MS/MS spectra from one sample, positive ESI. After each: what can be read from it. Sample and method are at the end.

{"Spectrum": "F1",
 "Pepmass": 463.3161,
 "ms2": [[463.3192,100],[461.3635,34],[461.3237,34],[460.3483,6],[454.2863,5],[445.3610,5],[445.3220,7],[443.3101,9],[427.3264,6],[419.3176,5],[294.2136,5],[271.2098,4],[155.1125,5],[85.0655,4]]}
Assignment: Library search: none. No confident formula. Losses from the precursor: HF to 443.3101. RT = 440 s

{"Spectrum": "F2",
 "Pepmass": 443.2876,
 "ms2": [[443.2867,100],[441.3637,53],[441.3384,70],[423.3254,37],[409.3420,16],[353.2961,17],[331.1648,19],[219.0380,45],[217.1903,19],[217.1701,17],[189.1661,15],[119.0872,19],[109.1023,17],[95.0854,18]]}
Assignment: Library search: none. No confident formula. Low-mass fragments fit 95.0854 C7H11+. RT = 457 s

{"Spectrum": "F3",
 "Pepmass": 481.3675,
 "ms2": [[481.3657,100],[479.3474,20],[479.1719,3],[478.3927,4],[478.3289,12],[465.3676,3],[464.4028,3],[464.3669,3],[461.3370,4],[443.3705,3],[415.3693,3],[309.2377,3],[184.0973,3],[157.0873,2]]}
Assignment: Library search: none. No confident formula. RT = 447 s

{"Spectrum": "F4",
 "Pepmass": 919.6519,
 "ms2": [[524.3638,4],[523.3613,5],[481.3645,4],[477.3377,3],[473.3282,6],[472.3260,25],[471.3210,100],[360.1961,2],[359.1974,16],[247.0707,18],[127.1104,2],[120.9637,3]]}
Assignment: Best ion formula, uncertain: C48H98NaO10P2+. Another ion of the same compound would help confirm this. Confidence 0.80. RT = 454 s.
Annotated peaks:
  247.0707 C8H17NaO5P+

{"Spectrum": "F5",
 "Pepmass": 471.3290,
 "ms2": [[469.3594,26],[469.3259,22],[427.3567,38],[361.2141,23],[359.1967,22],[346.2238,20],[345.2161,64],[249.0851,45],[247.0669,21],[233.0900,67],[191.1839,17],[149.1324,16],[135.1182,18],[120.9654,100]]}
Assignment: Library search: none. No confident formula. Low-mass fragments fit 149.1324 C11H17+. RT = 466 s

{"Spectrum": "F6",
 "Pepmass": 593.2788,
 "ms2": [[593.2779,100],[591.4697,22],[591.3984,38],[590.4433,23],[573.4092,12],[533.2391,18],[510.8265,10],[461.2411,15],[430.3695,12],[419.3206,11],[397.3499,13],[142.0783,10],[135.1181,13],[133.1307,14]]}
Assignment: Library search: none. No confident formula. RT = 439 s

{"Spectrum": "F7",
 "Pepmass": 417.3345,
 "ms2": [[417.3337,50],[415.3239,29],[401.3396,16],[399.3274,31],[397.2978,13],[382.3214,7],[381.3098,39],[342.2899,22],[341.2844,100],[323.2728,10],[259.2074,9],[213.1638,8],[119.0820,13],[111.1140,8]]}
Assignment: Composition C27H45O3+; not identified further. A better scan would help confirm this. RT = 440 s

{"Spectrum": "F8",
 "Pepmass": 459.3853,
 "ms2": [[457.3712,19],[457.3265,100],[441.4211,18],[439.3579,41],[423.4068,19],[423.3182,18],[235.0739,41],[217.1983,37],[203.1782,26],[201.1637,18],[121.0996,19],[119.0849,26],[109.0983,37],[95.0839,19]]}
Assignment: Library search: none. No confident formula. Losses from the precursor: HCl to 423.4068. Low-mass fragments fit 119.0849 C9H11+. RT = 456 s
